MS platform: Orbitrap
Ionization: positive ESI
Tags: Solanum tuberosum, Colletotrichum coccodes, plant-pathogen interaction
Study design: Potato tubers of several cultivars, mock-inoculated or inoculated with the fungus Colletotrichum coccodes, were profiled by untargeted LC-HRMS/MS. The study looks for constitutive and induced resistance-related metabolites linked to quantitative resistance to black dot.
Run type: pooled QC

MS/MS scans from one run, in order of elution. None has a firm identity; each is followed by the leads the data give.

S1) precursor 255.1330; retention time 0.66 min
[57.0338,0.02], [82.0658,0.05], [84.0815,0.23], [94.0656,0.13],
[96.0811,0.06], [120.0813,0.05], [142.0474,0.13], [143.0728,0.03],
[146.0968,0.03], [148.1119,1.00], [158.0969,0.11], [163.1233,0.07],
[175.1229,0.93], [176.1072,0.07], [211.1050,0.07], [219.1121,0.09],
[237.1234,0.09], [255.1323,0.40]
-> [M+H]+ of C12H18N2O4, probably pyrraline, NC(CCCCn1c(C=O)ccc1CO)C(=O)O. Likely class: Carboxylic acids and derivatives.
Peak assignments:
  m/z 255.1323 C12H19N2O4+ precursor
  m/z 237.1234 C12H17N2O3+ (loss of H2O)
  m/z 219.1121 C12H15N2O2+ (loss of 2 H2O)
  m/z 176.1072 C11H14NO+ (loss of CH5NO3)
  m/z 175.1229 C11H15N2+ (loss of CH4O4)
  m/z 163.1233 C10H15N2+ (loss of C2H4O4)
  m/z 158.0969 C11H12N+ (loss of CH7NO4)
  m/z 148.1119 C10H14N+
  m/z 120.0813 C8H10N+
  m/z 96.0811 C6H10N+
  m/z 94.0656 C6H8N+
  m/z 84.0815 C5H10N+
  m/z 82.0658 C5H8N+
Candidates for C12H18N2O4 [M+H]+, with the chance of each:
  pyrraline, NC(CCCCn1c(C=O)ccc1CO)C(=O)O 0.70
  NC(CCCCc1cc(CO)[nH]c1C=O)C(=O)O 0.04
  other 0.26

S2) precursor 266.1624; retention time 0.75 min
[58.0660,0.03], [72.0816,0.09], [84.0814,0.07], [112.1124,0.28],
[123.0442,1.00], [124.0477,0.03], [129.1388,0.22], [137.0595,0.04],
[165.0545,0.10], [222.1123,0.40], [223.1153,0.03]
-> Low-mass fragments fit 129.1388 C7H17N2+, 112.1124 C7H14N+, 84.0814 C5H10N+.

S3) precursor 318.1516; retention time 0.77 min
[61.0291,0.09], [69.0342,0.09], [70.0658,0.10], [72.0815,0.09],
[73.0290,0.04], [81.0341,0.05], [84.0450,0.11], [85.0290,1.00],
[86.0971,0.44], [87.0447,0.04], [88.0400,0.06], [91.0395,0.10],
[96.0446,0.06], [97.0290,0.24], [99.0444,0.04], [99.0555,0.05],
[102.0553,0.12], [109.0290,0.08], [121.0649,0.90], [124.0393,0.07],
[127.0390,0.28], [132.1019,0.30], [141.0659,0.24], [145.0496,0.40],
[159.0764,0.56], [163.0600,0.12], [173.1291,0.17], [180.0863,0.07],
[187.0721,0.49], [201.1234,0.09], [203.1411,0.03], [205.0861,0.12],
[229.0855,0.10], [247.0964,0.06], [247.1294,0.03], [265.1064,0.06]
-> Low-mass fragments fit 132.1019 C6H14NO2+, 124.0393 C6H6NO2+, 121.0649 C8H9O+, 109.0290 C6H5O2+, 102.0553 C4H8NO2+, 97.0290 C5H5O2+, 96.0446 C5H6NO+, 91.0395 C3H7O3+, 88.0400 C3H6NO2+, 86.0971 C5H12N+, 85.0290 C4H5O2+, 84.0450 C4H6NO+, 81.0341 C5H5O+, 72.0815 C4H10N+, 70.0658 C4H8N+, 61.0291 C2H5O2+.

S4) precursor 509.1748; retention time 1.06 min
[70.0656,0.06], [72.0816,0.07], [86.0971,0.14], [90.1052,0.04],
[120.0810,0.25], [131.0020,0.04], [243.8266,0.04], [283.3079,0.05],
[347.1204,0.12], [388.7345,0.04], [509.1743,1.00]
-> Low-mass fragments fit 120.0810 C8H10N+, 86.0971 C5H12N+, 70.0656 C4H8N+.

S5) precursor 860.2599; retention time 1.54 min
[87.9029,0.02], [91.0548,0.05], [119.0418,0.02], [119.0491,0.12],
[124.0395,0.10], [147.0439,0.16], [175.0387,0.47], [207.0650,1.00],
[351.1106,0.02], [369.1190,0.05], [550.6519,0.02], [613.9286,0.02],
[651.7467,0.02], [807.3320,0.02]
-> Low-mass fragments fit 124.0395 C6H6NO2+, 91.0548 C7H7+.

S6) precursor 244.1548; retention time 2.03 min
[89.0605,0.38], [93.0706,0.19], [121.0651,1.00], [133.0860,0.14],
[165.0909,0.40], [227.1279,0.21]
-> [M+NH4]+ of C12H18O4, probably 2-[2-(2-phenoxyethoxy)ethoxy]ethanol, OCCOCCOCCOc1ccccc1. Likely class: Phenol ethers.
Peak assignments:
  m/z 227.1279 C12H19O4+ (loss of NH3)
  m/z 165.0909 C10H13O2+ (*CCOCCOc1ccccc1)
  m/z 133.0860 C6H13O3+ (*CCOCCOCCO)
  m/z 121.0651 C8H9O+ (*CCOc1ccccc1)
  m/z 93.0706 C7H9+
  m/z 89.0605 C4H9O2+ (*CCOCCO)
Candidates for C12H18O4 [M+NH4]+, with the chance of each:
  2-[2-(2-phenoxyethoxy)ethoxy]ethanol, OCCOCCOCCOc1ccccc1 0.74
  other 0.26

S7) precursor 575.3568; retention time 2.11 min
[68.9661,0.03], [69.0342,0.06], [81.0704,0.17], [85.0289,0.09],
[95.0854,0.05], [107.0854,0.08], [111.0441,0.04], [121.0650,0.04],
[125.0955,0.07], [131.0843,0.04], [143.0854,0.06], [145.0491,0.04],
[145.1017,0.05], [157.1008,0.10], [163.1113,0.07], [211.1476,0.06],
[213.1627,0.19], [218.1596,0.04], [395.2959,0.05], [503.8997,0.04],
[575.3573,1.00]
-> Composition C33H51O8+; not identified further.
Peak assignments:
  m/z 575.3573 C33H51O8+ precursor
  m/z 395.2959 C27H39O2+
  m/z 211.1476 C16H19+
  m/z 163.1113 C11H15O+
  m/z 157.1008 C12H13+
  m/z 145.1017 C11H13+
  m/z 145.0491 C6H9O4+
  m/z 143.0854 C11H11+
  m/z 125.0955 C8H13O+
  m/z 121.0650 C8H9O+
  m/z 111.0441 C6H7O2+
  m/z 107.0854 C8H11+
  m/z 95.0854 C7H11+
  m/z 85.0289 C4H5O2+
  m/z 81.0704 C6H9+
  m/z 69.0342 C4H5O+
Candidates, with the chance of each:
  floribundasaponin A, CC1CCC2(OC1)OC1CC3C4CC=C5CC(OC6OC(CO)C(O)C(O)C6O)CCC5(C)C4CCC3(C)C1(O)C2C as [M+H-H2O]+ 0.07
  CC1=C(CCC(C)COC2OC(CO)C(O)C(O)C2O)OC2CC3C4CCC5=CC(=O)CCC5(C)C4CCC3(C)C12 as [M+H]+ 0.03
  CC1CCC2(OC1)OC1C=C3C4CC=C5CC(OC6OC(CO)C(O)C(O)C6O)CCC5(C)C4CCC3(C)C1C2C as [M+H]+ (in silico) 0.03
  other 0.87

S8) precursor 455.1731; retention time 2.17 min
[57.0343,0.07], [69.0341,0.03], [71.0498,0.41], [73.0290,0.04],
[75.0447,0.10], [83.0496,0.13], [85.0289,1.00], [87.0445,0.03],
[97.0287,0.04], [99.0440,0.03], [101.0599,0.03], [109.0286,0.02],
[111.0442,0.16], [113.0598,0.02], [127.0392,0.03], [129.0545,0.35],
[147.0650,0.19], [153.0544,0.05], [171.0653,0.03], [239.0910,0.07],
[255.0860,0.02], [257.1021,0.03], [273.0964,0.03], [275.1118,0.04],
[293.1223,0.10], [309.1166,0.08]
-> Tentative formulas, best first: C22H31O8S+ (96% of fragment height). Top candidate: [M+H]+ of C22H30O8S. Assuming C22H31O8S+: assigned ions: 309.1166 C16H21O4S+, 293.1223 C12H21O8+, 275.1118 C12H19O7+, 239.0910 C12H15O5+, 153.0544 C8H9O3+, 147.0650 C6H11O4+, 129.0545 C6H9O3+, 111.0442 C6H7O2+, 97.0287 C5H5O2+, 85.0289 C4H5O2+, 83.0496 C5H7O+, 75.0447 C3H7O2+, 71.0498 C4H7O+, 57.0343 C3H5O+.

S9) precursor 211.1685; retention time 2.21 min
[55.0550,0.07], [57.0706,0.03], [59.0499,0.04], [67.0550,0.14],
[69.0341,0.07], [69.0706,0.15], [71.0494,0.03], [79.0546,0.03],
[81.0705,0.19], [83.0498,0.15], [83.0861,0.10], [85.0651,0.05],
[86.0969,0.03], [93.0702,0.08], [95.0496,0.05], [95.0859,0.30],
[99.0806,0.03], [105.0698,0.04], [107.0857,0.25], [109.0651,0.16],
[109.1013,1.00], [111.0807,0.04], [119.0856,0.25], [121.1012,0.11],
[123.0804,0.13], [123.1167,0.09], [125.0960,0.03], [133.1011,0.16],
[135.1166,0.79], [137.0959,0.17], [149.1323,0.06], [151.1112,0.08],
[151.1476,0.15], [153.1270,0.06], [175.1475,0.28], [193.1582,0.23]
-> C13H23O2+; most likely C13H22O2 as [M+H]+. No structure assigned.
Peak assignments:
  m/z 193.1582 C13H21O+ (loss of H2O)
  m/z 175.1475 C13H19+ (loss of 2 H2O)
  m/z 153.1270 C10H17O+ (loss of C3H6O)
  m/z 151.1476 C11H19+ (loss of C2H4O2)
  m/z 151.1112 C10H15O+ (loss of C3H8O)
  m/z 149.1323 C11H17+ (loss of C2H6O2)
  m/z 137.0959 C9H13O+ (loss of C4H10O)
  m/z 135.1166 C10H15+ (loss of C3H8O2)
  m/z 133.1011 C10H13+ (loss of C3H10O2)
  m/z 123.1167 C9H15+ (loss of C4H8O2)
  m/z 123.0804 C8H11O+ (loss of C5H12O)
  m/z 121.1012 C9H13+ (loss of C4H10O2)
  m/z 111.0807 C7H11O+
  m/z 109.1013 C8H13+
  m/z 109.0651 C7H9O+
  m/z 107.0857 C8H11+
  m/z 105.0698 C8H9+
  m/z 95.0859 C7H11+
  m/z 95.0496 C6H7O+
  m/z 93.0702 C7H9+
  m/z 85.0651 C5H9O+
  m/z 83.0861 C6H11+
  m/z 83.0498 C5H7O+
  m/z 81.0705 C6H9+
  m/z 69.0706 C5H9+
  m/z 69.0341 C4H5O+
  m/z 67.0550 C5H7+
  m/z 55.0550 C4H7+

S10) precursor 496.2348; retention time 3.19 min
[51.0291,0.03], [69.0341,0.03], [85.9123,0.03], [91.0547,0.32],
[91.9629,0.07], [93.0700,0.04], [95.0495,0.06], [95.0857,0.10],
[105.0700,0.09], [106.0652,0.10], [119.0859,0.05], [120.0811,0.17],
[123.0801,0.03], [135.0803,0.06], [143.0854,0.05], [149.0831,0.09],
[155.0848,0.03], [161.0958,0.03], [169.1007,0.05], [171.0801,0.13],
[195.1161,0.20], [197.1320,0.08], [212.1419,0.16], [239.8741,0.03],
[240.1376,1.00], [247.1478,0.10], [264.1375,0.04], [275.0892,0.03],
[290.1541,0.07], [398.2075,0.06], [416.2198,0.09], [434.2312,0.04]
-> Likely Cytochalasine, CC1CC=CC2C3OC3(C)C(C)C3C(Cc4ccccc4)NC(=O)C23OC(=O)OC=CC(C)(O)C1=O or a close isomer (C28H33NO7, [M+H]+).
Peak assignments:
  m/z 290.1541 C20H20NO+
  m/z 247.1478 C19H19+
  m/z 240.1376 C16H18NO+
  m/z 197.1320 C15H17+
  m/z 171.0801 C12H11O+
  m/z 169.1007 C13H13+
  m/z 143.0854 C11H11+
  m/z 135.0803 C9H11O+
  m/z 120.0811 C8H10N+
  m/z 119.0859 C9H11+
  m/z 106.0652 C7H8N+
  m/z 105.0700 C8H9+
  m/z 95.0857 C7H11+
  m/z 95.0495 C6H7O+
  m/z 93.0700 C7H9+
  m/z 91.0547 C7H7+
Candidates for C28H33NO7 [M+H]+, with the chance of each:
  CC1=C(C)C2C(Cc3ccccc3)NC(=O)C23OC(=O)OC=CC(C)(O)C(=O)C(C)CC=CC3C1O 0.22
  Cytochalasine, CC1CC=CC2C3OC3(C)C(C)C3C(Cc4ccccc4)NC(=O)C23OC(=O)OC=CC(C)(O)C1=O 0.13
  other 0.65

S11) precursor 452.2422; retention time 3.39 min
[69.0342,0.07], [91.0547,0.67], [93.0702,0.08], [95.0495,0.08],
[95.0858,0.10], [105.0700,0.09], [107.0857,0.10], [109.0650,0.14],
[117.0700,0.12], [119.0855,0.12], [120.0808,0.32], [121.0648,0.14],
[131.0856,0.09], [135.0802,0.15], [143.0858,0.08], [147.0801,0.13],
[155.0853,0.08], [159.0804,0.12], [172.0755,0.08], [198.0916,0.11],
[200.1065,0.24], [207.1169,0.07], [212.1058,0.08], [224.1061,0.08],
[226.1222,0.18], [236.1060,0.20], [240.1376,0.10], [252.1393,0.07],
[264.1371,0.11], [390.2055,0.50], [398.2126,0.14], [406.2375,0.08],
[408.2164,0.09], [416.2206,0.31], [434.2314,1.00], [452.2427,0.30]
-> Composition C27H34NO5+; not identified further. May be an in-source fragment.
Peak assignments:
  m/z 452.2427 C27H34NO5+ precursor
  m/z 408.2164 C25H30NO4+ (loss of C2H4O)
  m/z 406.2375 C26H32NO3+ (loss of CH2O2)
  m/z 398.2126 C27H28NO2+ (loss of 3 H2O)
  m/z 390.2055 C25H28NO3+ (loss of C2H6O2)
  m/z 252.1393 C17H18NO+
  m/z 240.1376 C16H18NO+
  m/z 226.1222 C15H16NO+
  m/z 207.1169 C16H15+
  m/z 200.1065 C13H14NO+
  m/z 198.0916 C13H12NO+
  m/z 172.0755 C11H10NO+
  m/z 159.0804 C11H11O+
  m/z 155.0853 C12H11+
  m/z 147.0801 C10H11O+
  m/z 143.0858 C11H11+
  m/z 135.0802 C9H11O+
  m/z 131.0856 C10H11+
  m/z 121.0648 C8H9O+
  m/z 120.0808 C8H10N+
  m/z 119.0855 C9H11+
  m/z 117.0700 C9H9+
  m/z 109.0650 C7H9O+
  m/z 107.0857 C8H11+
  m/z 105.0700 C8H9+
  m/z 95.0858 C7H11+
  m/z 95.0495 C6H7O+
  m/z 93.0702 C7H9+
  m/z 91.0547 C7H7+
  m/z 69.0342 C4H5O+

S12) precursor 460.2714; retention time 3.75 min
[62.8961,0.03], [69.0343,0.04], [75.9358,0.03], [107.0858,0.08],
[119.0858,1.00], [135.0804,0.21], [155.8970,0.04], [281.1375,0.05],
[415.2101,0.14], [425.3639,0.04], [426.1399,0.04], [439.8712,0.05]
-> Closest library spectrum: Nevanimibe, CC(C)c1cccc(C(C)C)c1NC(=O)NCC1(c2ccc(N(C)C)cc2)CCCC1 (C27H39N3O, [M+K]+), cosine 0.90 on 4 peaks; too weak to name it. Low-mass fragments fit 135.0804 C9H11O+, 119.0858 C9H11+, 107.0858 C8H11+.

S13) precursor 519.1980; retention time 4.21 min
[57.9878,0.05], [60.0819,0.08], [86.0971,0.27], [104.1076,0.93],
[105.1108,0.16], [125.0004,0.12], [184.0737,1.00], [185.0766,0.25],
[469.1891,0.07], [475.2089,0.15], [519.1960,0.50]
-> Tentative formulas, best first: C25H31N2O10+ (69% of fragment height). Neutral losses: CO2 to 475.2089. Low-mass fragments fit 104.1076 C5H14NO+, 86.0971 C5H12N+.

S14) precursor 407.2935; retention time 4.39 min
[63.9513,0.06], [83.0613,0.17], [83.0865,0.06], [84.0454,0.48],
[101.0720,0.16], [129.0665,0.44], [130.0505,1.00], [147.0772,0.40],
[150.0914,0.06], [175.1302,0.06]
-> Low-mass fragments fit 150.0914 C9H12NO+, 147.0772 C5H11N2O3+, 130.0505 C5H8NO3+, 129.0665 C5H9N2O2+.

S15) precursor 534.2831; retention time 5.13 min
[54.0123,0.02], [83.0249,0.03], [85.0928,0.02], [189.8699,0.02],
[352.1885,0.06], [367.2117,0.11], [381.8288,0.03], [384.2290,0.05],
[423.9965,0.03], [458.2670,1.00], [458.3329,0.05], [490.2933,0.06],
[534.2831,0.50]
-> Tentative formulas, best first: C25H45NO9P+ (63% of fragment height). Top candidate: [M+H]+ of C25H44NO9P. Assuming C25H45NO9P+: peaks explained: 490.2933 C24H45NO7P+, 458.2670 C23H41NO6P+, 384.2290 C20H35NO4P+, 367.2117 C20H31O6+, 352.1885 C15H31NO6P+.
